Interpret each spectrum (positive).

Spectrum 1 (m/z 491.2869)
86.097 4 C5H12N+
104.053 2
116.071 1
120.081 7 C8H10N+
136.076 20 C8H10NO+
169.134 3
183.113 1
183.149 2
197.129 2
199.108 2
201.123 1
215.139 2
217.134 3
227.103 2
229.118 3
229.155 100 C11H21N2O3+
235.144 10 C13H19N2O2+
245.129 3
247.110 1
263.139 3
295.128 2
-> Tentative composition C25H39N4O6+. This spectrum alone may not be enough to confirm it. Confidence 0.57. Observed at 2.4 min.
Chance of each structure for C25H38N4O6 [M+H]+: 15% tyrosyl-l-valyl-l-prolyl-l-leucine, CC(C)CC(NC(=O)C1CCCN1C(=O)C(NC(=O)C(N)Cc1ccc(O)cc1)C(C)C)C(=O)O; 4% CCC(C)C(NC(=O)C1CCCN1C(=O)C(NC(=O)C(N)Cc1ccc(O)cc1)C(C)C)C(=O)O (in silico); 81% something else

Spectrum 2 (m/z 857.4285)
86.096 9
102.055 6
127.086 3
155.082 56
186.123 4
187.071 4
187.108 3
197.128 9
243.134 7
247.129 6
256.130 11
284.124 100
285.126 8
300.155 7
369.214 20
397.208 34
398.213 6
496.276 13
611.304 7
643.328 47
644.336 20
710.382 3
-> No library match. No formula scored well. Low-mass fragments fit 102.055 C4H8NO2+, 86.096 C5H12N+. Observed at 2.3 min.

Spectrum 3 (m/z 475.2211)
86.097 35 C5H12N+
104.053 11 C4H10NS+
116.071 18 C5H10NO2+
120.081 16 C8H10N+
132.102 7 C6H14NO2+
141.102 5 C7H13N2O+
167.081 5 C8H11N2O2+
171.077 12 C7H11N2O3+
183.113 5 C9H15N2O2+
184.076 17
185.092 100 C8H13N2O3+
201.123 55 C9H17N2O3+
213.087 44 C9H13N2O4+
219.079 5
229.097 27
229.118 13 C10H17N2O4+
229.155 81 C11H21N2O3+
247.129 18 C10H19N2O5+
332.160 19 C17H22N3O4+
344.142 5 C18H22N3O2S+
344.183 11 C15H26N3O6+
360.155 11 C18H22N3O5+
-> Tentative composition C20H35N4O7S+. This spectrum alone may not be enough to confirm it. Confidence 0.64. Observed at 2.3 min.

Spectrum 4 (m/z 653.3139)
86.097 11 C5H12N+
98.060 7 C5H8NO+
102.055 8 C4H8NO2+
126.055 7 C6H8NO2+
195.113 25 C10H15N2O2+
197.128 8 C10H17N2O2+
199.107 19 C9H15N2O3+
213.088 6
227.103 34
230.113 6 C9H16N3O4+
243.134 13 C11H19N2O4+
245.113 5 C10H17N2O5+
278.113 15 C13H16N3O4+
296.124 31 C13H18N3O5+
296.160 17 C14H22N3O4+
324.155 42 C15H22N3O5+
342.166 11 C15H24N3O6+
358.198 22 C16H28N3O6+
393.179 5
455.250 100
522.220 8 C23H32N5O9+
653.314 11 C29H45N6O11+ precursor
-> Likely formula C29H44N6O11 ([M+H]+, ion C29H45N6O11+). A better scan would help confirm this. Confidence 0.77. Observed at 2.3 min.

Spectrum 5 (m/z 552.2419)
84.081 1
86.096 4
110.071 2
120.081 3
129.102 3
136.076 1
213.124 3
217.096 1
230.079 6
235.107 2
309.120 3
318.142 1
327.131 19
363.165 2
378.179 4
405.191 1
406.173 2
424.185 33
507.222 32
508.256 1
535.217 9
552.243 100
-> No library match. No formula scored well. Losses from the precursor: NH3 to 535.217, CH3NO to 507.222. Low-mass fragments fit 120.081 C8H10N+, 86.096 C5H12N+. Observed at 2.3 min.

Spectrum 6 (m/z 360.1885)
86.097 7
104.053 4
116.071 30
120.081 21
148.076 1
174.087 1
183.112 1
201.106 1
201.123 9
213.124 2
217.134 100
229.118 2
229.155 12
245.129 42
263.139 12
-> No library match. No formula scored well. Low-mass fragments fit 120.081 C8H10N+, 116.071 C5H10NO2+, 86.097 C5H12N+. Possible markers: 120.081 (phenylalanine immonium). Observed at 2.3 min.

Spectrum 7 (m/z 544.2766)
84.081 8 C5H10N+
86.097 41 C5H12N+
98.060 2
116.071 3
120.081 3
126.055 6 C6H8NO2+
129.102 17 C6H13N2O+
130.050 8 C5H8NO3+
147.076 21 C5H11N2O3+
183.149 3
185.091 3
195.111 3
199.108 3
227.102 8 C10H15N2O4+
229.155 26 C11H21N2O3+
243.134 2
243.170 4
244.129 66 C10H18N3O4+
245.112 12
300.154 3
341.182 100 C15H25N4O5+
544.274 10 C27H38N5O7+ precursor
-> Tentative composition C27H38N5O7+. Confidence 0.51. Observed at 2.5 min.

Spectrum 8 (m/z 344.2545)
84.081 2
86.097 100 C5H12N+
120.081 1
129.103 3
132.102 5 C6H14NO2+
142.123 3
183.149 1
184.152 1
185.129 2
185.165 86 C10H21N2O+
199.181 3
201.123 5 C9H17N2O3+
213.160 40 C11H21N2O2+
230.158 1
231.161 1
245.187 9 C12H25N2O3+
247.109 1
318.170 1
344.251 3 C17H34N3O4+ precursor
-> [M+H]+ of C17H33N3O4; a weak lead is Val-Leu-Ile, CCC(C)C(NC(=O)C(CC(C)C)NC(=O)C(N)C(C)C)C(=O)O or something close to it. Likely class: Polypeptides. Confidence 0.51. Observed at 2.4 min.

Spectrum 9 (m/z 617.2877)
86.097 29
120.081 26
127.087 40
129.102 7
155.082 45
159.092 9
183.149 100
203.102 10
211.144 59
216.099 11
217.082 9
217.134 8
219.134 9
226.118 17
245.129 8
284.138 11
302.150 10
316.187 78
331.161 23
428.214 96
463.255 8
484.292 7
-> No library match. Formula candidates: C23H45N4O15+ (100% of fragment height). Low-mass fragments fit 159.092 C10H11N2+, 129.102 C6H13N2O+, 120.081 C8H10N+, 86.097 C5H12N+. Possible markers: 120.081 (phenylalanine immonium), 86.097 (leucine or isoleucine immonium). Observed at 2.5 min.

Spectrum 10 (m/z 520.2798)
84.045 22 C4H6NO+
86.097 34 C5H12N+
101.071 41 C4H9N2O+
115.087 19 C5H11N2O+
129.102 13 C6H13N2O+
132.102 14 C6H14NO2+
136.076 35 C8H10NO+
150.058 24 C5H12NO2S+
187.144 100 C9H19N2O2+
197.129 14 C10H17N2O2+
207.080 19
215.139 87 C10H19N2O3+
226.119 39 C10H16N3O3+
233.129 26 C13H17N2O2+
242.150 47 C11H20N3O3+
243.134 31 C11H19N2O4+
261.124 31 C14H17N2O3+
306.148 24 C12H24N3O4S+
314.207 14 C15H28N3O4+
357.214 47 C16H29N4O5+
389.181 13
520.282 53 C22H42N5O7S+ precursor
-> Tentative composition C22H42N5O7S+. Confidence 0.59. Observed at 2.3 min.

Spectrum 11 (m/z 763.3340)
84.081 29 C5H10N+
86.097 3
101.107 7 C5H13N2+
129.102 42 C6H13N2O+
130.086 12 C6H12NO2+
147.113 34 C6H15N2O2+
184.060 22 C8H10NO4+
209.128 6 C11H17N2O2+
212.056 68 C9H10NO5+
217.134 26 C13H17N2O+
226.155 27 C11H20N3O2+
244.165 84 C11H22N3O3+
276.053 35
309.108 14 C14H17N2O6+
345.112 38
373.106 11
428.182 15
492.182 8
520.173 3
571.325 3
699.335 78
763.331 100 C35H51N6O11S+ precursor
-> Tentative composition C35H51N6O11S+. Confidence 0.67. Observed at 2.2 min.

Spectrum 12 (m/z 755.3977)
81.972 4
86.096 49 C5H12N+
94.021 5
128.070 5
134.989 5
161.089 5
183.148 8
184.108 6 C8H14N3O2+
186.122 7
195.076 7 C9H11N2O3+
211.145 8 C11H19N2O2+
212.103 75 C9H14N3O3+
227.101 5
229.134 7 C14H17N2O+
229.155 100 C11H21N2O3+
232.884 5
326.208 8
406.485 5
440.250 45
490.191 5
527.240 5 C17H35N8O11+
-> Tentative composition C33H55N8O12+. A better scan would help confirm this. Confidence 0.58. Observed at 2.5 min.

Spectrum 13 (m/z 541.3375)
86.097 42 C5H12N+
98.060 6 C5H8NO+
126.055 8 C6H8NO2+
136.076 9 C8H10NO+
147.076 36 C5H11N2O3+
155.082 5 C7H11N2O2+
157.134 5 C8H17N2O+
169.134 5 C9H17N2O+
183.149 100 C10H19N2O+
184.153 16
185.128 6 C9H17N2O2+
211.144 69 C11H19N2O2+
212.148 22
260.160 5 C11H22N3O4+
282.181 10 C14H24N3O3+
309.199 5
330.202 9 C15H28N3O5+
331.205 9
357.214 55 C16H29N4O5+
427.254 11 C20H35N4O6+
428.258 44
541.340 21 C25H45N6O7+ precursor
-> Likely formula C25H44N6O7 ([M+H]+, ion C25H45N6O7+). Likely class: Polypeptides. Confidence 0.88. Observed at 2.4 min.

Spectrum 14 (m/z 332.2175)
86.097 49 C5H12N+
87.055 5 C3H7N2O+
120.081 2
128.107 4
132.102 9 C6H14NO2+
173.129 100 C8H17N2O2+
201.123 29 C9H17N2O3+
219.135 12 C9H19N2O4+
245.186 2
-> [M+H]+ of C15H29N3O5; a weak lead is Ser-Ile-Leu, CCC(C)C(NC(=O)C(N)CO)C(=O)NC(CC(C)C)C(=O)O or something close to it. Likely class: Carboxylic acids and derivatives. Confidence 0.51. Observed at 2.2 min.
Chance of each structure for C15H29N3O5 [M+H]+: 16% Ser-Ile-Ile, CCC(C)C(NC(=O)C(NC(=O)C(N)CO)C(C)CC)C(=O)O; 10% Ser-Ile-Leu, CCC(C)C(NC(=O)C(N)CO)C(=O)NC(CC(C)C)C(=O)O; 4% Ser-Leu-Leu, CC(C)CC(NC(=O)C(CC(C)C)NC(=O)C(N)CO)C(=O)O; 4% Ser-Leu-Ile, CCC(C)C(NC(=O)C(CC(C)C)NC(=O)C(N)CO)C(=O)O; 66% something else

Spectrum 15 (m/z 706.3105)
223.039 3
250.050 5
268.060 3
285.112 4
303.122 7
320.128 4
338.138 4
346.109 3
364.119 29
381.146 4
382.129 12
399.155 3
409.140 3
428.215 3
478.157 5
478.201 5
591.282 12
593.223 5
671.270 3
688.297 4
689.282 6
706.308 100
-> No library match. No formula scored well. Losses from the precursor: NH3 to 689.282, H2O to 688.297. Observed at 2.4 min.

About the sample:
Organism or sample type: Bacillus subtilis
Instrument: Q-Exactive
Genotype: surfactin (srf) knockout
Project: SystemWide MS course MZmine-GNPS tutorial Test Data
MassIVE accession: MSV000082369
